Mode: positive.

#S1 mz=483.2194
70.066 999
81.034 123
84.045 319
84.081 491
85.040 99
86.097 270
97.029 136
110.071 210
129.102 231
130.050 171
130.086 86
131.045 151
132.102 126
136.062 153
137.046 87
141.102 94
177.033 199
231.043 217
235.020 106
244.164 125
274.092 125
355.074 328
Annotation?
Fragments with one fitting formula: 136.062 C5H6N5+, 130.050 C5H8NO3+, 110.071 C5H8N3+, 97.029 C5H5O2+, 86.097 C5H12N+, 85.040 C3H5N2O+, 84.081 C5H10N+, 84.045 C4H6NO+, 81.034 C5H5O+, 70.066 C4H8N+. Often a marker: 136.062 (protonated adenine), 110.071 (histidine immonium), 86.097 (leucine or isoleucine immonium); isomers are possible. Observed at 0.5 min.

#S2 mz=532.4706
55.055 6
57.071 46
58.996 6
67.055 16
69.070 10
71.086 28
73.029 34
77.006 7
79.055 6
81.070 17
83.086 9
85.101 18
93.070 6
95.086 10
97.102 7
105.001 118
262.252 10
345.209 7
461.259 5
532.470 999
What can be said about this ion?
Composition C32H63NNaO3+; not identified further. Another ion of the same compound would help confirm this. Observed at 3.9 min.
Peak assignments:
  55.055 C4H7+
  57.071 C4H9+
  67.055 C5H7+
  69.070 C5H9+
  71.086 C5H11+
  73.029 C3H5O2+
  79.055 C6H7+
  81.070 C6H9+
  83.086 C6H11+
  85.101 C6H13+
  93.070 C7H9+
  95.086 C7H11+
  97.102 C7H13+
  532.470 C32H63NNaO3+ (precursor)

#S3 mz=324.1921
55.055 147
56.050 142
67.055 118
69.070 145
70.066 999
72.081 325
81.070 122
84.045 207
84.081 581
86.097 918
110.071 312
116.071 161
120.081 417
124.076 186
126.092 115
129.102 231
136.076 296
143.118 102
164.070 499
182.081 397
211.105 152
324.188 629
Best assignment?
Tentative formulas, best first: C16H26N3O4+ (score 0.67, explains 96%). If right, neutral C16H25N3O4, [M+H]+. Under C16H26N3O4+: assigned ions: 182.081 C9H12NO3+, 164.070 C9H10NO2+, 143.118 C7H15N2O+, 136.076 C8H10NO+, 129.102 C6H13N2O+, 126.092 C7H12NO+, 124.076 C7H10NO+, 120.081 C8H10N+, 116.071 C5H10NO2+, 110.071 C5H8N3+, 86.097 C5H12N+, 84.081 C5H10N+, 84.045 C4H6NO+, 81.070 C6H9+, 72.081 C4H10N+, 70.066 C4H8N+, 69.070 C5H9+, 67.055 C5H7+, 56.050 C3H6N+, 55.055 C4H7+. Observed at 2.3 min.

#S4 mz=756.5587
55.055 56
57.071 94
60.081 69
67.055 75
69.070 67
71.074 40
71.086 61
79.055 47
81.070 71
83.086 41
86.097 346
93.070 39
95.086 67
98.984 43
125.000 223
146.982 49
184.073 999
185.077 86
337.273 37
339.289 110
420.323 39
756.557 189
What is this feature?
Likely the lipid PC 34:3 (C42H78NO8P, [M+H]+). This scan alone may not settle the call. Observed at 3.7 min.
Peak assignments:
  55.055 C4H7+
  57.071 C4H9+
  60.081 C3H10N+
  67.055 C5H7+
  69.070 C5H9+
  71.086 C5H11+
  79.055 C6H7+
  81.070 C6H9+
  83.086 C6H11+
  86.097 C5H12N+
  95.086 C7H11+
  98.984 H4O4P+
  125.000 C2H6O4P+
  184.073 C5H15NO4P+
  339.289 C21H39O3+
  756.557 C42H79NO8P+ (precursor)

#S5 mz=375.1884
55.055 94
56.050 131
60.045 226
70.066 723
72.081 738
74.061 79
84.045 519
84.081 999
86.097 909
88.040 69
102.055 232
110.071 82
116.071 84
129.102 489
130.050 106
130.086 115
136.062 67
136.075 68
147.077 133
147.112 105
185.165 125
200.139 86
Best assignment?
Ion C15H27N4O7+, likely [M+H]+ of C15H26N4O7; structure open. Observed at 0.7 min.
Peak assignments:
  55.055 C4H7+
  56.050 C3H6N+
  60.045 C2H6NO+
  70.066 C4H8N+
  72.081 C4H10N+
  74.061 C3H8NO+
  84.045 C4H6NO+
  84.081 C5H10N+
  86.097 C5H12N+
  88.040 C3H6NO2+
  102.055 C4H8NO2+
  110.071 C5H8N3+
  116.071 C5H10NO2+
  129.102 C6H13N2O+
  130.050 C5H8NO3+
  130.086 C6H12NO2+
  136.075 C8H10NO+
  147.077 C5H11N2O3+
  147.112 C6H15N2O2+
  185.165 C10H21N2O+
Structure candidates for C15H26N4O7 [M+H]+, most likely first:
  0.07 Gln-Asp-Ile, CCC(C)C(NC(=O)C(CC(=O)O)NC(=O)C(N)CCC(N)=O)C(=O)O
  0.03 Asn-Glu-Ile, CCC(C)C(NC(=O)C(CCC(=O)O)NC(=O)C(N)CC(N)=O)C(=O)O
  0.90 none of these

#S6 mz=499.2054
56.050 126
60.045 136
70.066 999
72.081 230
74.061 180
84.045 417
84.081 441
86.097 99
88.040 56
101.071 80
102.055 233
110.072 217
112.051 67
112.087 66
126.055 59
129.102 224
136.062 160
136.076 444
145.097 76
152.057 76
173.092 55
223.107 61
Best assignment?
Fragments with one fitting formula: 173.092 C7H13N2O3+, 145.097 C6H13N2O2+, 136.062 C5H6N5+, 112.087 C5H10N3+, 112.051 C4H6N3O+, 110.072 C5H8N3+, 102.055 C4H8NO2+, 101.071 C4H9N2O+, 88.040 C3H6NO2+, 86.097 C5H12N+, 84.081 C5H10N+, 84.045 C4H6NO+, 74.061 C3H8NO+, 72.081 C4H10N+, 70.066 C4H8N+, 60.045 C2H6NO+, 56.050 C3H6N+. Often a marker: 136.062 (protonated adenine), 110.072 (histidine immonium), 84.081 (lysine or pipecolate immonium); isomers are possible. Observed at 2.0 min.

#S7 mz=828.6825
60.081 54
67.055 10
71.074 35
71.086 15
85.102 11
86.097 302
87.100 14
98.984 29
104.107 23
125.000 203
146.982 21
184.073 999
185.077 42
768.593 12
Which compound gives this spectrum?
Ion C48H95NO7P+, likely [M+H]+ of C48H94NO7P; structure open. Observed at 3.5 min.
Peak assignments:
  60.081 C3H10N+
  86.097 C5H12N+
  125.000 C2H6O4P+
  184.073 C5H15NO4P+

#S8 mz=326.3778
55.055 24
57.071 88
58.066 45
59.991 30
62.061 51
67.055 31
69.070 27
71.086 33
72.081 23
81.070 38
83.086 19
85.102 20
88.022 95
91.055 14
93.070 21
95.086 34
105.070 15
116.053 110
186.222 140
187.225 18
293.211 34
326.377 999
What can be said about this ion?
Composition C22H48N+; not identified further. Observed at 3.1 min.

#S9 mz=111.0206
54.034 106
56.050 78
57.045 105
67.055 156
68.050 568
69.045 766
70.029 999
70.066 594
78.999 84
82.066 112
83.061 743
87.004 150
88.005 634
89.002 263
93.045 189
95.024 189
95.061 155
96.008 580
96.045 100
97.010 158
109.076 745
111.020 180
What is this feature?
Fragments with one fitting formula: 96.008 C4H2NO2+, 95.024 C4H3N2O+. Observed at 3.7 min.

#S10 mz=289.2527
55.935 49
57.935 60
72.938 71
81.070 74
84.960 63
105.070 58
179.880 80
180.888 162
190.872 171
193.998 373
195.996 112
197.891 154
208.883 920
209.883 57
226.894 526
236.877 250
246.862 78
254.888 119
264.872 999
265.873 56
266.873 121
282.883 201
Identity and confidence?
Tentative composition C20H33O+. Some main peaks are unassigned, so the spectrum may be mixed. Observed at 0.2 min.

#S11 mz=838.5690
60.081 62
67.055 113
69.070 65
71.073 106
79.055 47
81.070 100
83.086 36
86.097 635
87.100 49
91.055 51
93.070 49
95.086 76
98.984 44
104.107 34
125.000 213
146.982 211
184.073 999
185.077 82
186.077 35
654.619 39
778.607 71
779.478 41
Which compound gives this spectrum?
Tentative composition C48H82NNaO7P+. Another ion of the same compound would help confirm this. Observed at 3.9 min.
Peak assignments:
  60.081 C3H10N+
  67.055 C5H7+
  69.070 C5H9+
  79.055 C6H7+
  81.070 C6H9+
  86.097 C5H12N+
  91.055 C7H7+
  93.070 C7H9+
  95.086 C7H11+
  146.982 C2H5NaO4P+

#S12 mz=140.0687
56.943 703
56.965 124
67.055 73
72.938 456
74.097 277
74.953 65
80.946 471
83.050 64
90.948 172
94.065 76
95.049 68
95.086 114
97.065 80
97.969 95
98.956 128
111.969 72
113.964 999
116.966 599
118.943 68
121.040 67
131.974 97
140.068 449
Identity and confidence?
Likely inorganic or metal-containing ion. Observed at 1.9 min.

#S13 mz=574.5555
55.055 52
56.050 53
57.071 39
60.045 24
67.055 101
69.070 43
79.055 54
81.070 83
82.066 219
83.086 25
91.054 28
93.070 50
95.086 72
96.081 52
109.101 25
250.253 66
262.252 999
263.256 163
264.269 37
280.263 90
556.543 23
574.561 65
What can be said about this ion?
Likely the lipid Cer 38:2;O2 (C38H73NO3, [M+H-H2O]+). Observed at 4.5 min.
Peak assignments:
  55.055 C4H7+
  56.050 C3H6N+
  67.055 C5H7+
  69.070 C5H9+
  79.055 C6H7+
  81.070 C6H9+
  82.066 C5H8N+
  93.070 C7H9+
  95.086 C7H11+
  96.081 C6H10N+
  250.253 C17H32N+
  262.252 C18H32N+
  280.263 C18H34NO+
  574.561 C38H72NO2+ (precursor)

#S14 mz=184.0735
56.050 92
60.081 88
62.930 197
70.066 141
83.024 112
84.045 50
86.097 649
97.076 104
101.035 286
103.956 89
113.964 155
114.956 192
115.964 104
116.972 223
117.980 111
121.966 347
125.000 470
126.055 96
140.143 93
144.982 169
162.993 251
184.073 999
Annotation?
Composition C5H15NO4P+; not identified further. May be an in-source fragment. Observed at 4.9 min.

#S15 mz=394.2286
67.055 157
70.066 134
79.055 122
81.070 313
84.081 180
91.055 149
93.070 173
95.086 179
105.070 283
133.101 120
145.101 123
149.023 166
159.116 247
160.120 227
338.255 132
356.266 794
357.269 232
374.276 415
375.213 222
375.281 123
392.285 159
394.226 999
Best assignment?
Fragments with one fitting formula: 145.101 C11H13+, 133.101 C10H13+, 105.070 C8H9+, 95.086 C7H11+, 93.070 C7H9+, 91.055 C7H7+, 84.081 C5H10N+, 81.070 C6H9+, 79.055 C6H7+, 70.066 C4H8N+, 67.055 C5H7+. Often a marker: 91.055 (benzyl or tropylium), 84.081 (lysine or pipecolate immonium), 70.066 (proline immonium); isomers are possible. Observed at 2.7 min.

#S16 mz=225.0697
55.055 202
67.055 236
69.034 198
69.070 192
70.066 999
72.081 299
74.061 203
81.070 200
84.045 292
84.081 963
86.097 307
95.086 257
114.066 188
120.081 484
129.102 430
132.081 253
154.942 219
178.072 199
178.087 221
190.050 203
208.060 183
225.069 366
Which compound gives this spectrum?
Tentative formulas, best first: C10H13N2O2S+ (score 0.72, explains 84%). If right, neutral C10H12N2O2S, [M+H]+. Under C10H13N2O2S+: main product ions: 178.087 C10H12NO2+, 132.081 C9H10N+, 120.081 C8H10N+, 95.086 C7H11+, 84.081 C5H10N+, 84.045 C4H6NO+, 81.070 C6H9+, 74.061 C3H8NO+, 72.081 C4H10N+, 70.066 C4H8N+, 69.070 C5H9+, 69.034 C4H5O+, 67.055 C5H7+, 55.055 C4H7+. Observed at 0.6 min.

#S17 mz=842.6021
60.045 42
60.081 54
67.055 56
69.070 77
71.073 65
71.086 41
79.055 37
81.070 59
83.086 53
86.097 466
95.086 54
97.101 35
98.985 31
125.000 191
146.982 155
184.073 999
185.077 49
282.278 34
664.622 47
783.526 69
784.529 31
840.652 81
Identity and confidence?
Tentative composition C48H86NNaO7P+. Another ion of the same compound would help confirm this. Observed at 4.5 min.
Peak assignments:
  60.045 C2H6NO+
  60.081 C3H10N+
  67.055 C5H7+
  69.070 C5H9+
  71.086 C5H11+
  81.070 C6H9+
  83.086 C6H11+
  86.097 C5H12N+
  95.086 C7H11+
  146.982 C2H5NaO4P+

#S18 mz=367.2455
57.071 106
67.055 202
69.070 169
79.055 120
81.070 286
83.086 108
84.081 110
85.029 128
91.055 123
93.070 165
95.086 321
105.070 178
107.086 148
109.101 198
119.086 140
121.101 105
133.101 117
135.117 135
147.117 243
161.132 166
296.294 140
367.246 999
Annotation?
Fragments with one fitting formula: 161.132 C12H17+, 147.117 C11H15+, 135.117 C10H15+, 133.101 C10H13+, 121.101 C9H13+, 119.086 C9H11+, 109.101 C8H13+, 107.086 C8H11+, 105.070 C8H9+, 95.086 C7H11+, 93.070 C7H9+, 91.055 C7H7+, 85.029 C4H5O2+, 84.081 C5H10N+, 83.086 C6H11+, 81.070 C6H9+, 79.055 C6H7+, 69.070 C5H9+, 67.055 C5H7+, 57.071 C4H9+. Often a marker: 91.055 (benzyl or tropylium), 84.081 (lysine or pipecolate immonium); isomers are possible. Observed at 2.8 min.

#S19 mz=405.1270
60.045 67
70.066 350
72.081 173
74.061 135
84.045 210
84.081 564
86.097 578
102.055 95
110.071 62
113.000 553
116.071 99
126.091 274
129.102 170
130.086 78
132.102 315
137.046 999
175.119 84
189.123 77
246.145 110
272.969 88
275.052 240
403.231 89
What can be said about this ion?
Fragments with one fitting formula: 116.071 C5H10NO2+, 110.071 C5H8N3+, 102.055 C4H8NO2+, 86.097 C5H12N+, 84.081 C5H10N+, 84.045 C4H6NO+, 74.061 C3H8NO+, 72.081 C4H10N+, 70.066 C4H8N+, 60.045 C2H6NO+. Often a marker: 86.097 (leucine or isoleucine immonium), 84.081 (lysine or pipecolate immonium), 84.045 (glutamate or glutamine fragment); isomers are possible. Tentative formulas, best first: C17H22N2NaO8+ (score 0.18, explains 87%). Observed at 0.4 min.

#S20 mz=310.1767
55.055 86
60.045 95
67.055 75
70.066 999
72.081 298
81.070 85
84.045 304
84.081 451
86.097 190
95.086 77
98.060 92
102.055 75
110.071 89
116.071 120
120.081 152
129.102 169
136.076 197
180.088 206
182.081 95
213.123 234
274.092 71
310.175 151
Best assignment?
Tentatively Pro-Pro-Pro, O=C(O)C1CCCN1C(=O)C1CCCN1C(=O)C1CCCN1 or a related isomer (C15H23N3O4, [M+H]+). Observed at 0.9 min.
Peak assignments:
  55.055 C4H7+
  60.045 C2H6NO+
  67.055 C5H7+
  70.066 C4H8N+
  72.081 C4H10N+
  81.070 C6H9+
  84.045 C4H6NO+
  84.081 C5H10N+
  86.097 C5H12N+
  95.086 C7H11+
  98.060 C5H8NO+
  102.055 C4H8NO2+
  110.071 C5H8N3+
  116.071 C5H10NO2+
  120.081 C8H10N+
  129.102 C6H13N2O+
  136.076 C8H10NO+
  182.081 C9H12NO3+
  213.123 C10H17N2O3+
  310.175 C15H24N3O4+ (precursor)
Structure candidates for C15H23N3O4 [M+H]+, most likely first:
  0.65 Pro-Pro-Pro, O=C(O)C1CCCN1C(=O)C1CCCN1C(=O)C1CCCN1
  0.35 none of these

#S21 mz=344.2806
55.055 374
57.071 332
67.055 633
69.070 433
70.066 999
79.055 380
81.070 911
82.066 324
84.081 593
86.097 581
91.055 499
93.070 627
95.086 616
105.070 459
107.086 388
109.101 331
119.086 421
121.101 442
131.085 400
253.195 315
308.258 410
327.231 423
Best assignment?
Tentative composition C19H38NO4+. Observed at 2.5 min.
Peak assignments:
  55.055 C4H7+
  57.071 C4H9+
  67.055 C5H7+
  69.070 C5H9+
  79.055 C6H7+
  81.070 C6H9+
  91.055 C7H7+
  93.070 C7H9+
  95.086 C7H11+
  105.070 C8H9+
  107.086 C8H11+
  109.101 C8H13+
  119.086 C9H11+
  121.101 C9H13+
  131.085 C10H11+
  308.258 C19H34NO2+

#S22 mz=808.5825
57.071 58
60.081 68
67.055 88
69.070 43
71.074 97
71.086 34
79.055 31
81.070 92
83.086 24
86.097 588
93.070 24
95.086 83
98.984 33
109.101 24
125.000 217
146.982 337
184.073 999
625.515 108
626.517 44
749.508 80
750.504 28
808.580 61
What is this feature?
Tentative composition C44H84NNaO8P+. Likely class: Glycerophospholipids. Observed at 5.1 min.
Peak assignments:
  57.071 C4H9+
  60.081 C3H10N+
  67.055 C5H7+
  69.070 C5H9+
  81.070 C6H9+
  86.097 C5H12N+
  95.086 C7H11+
  146.982 C2H5NaO4P+
  749.508 C41H75NaO8P+
  808.580 C44H84NNaO8P+ (precursor)

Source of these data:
MS platform: Q Exactive Plus
Method: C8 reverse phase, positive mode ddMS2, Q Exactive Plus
Run type: pooled QC
Dataset: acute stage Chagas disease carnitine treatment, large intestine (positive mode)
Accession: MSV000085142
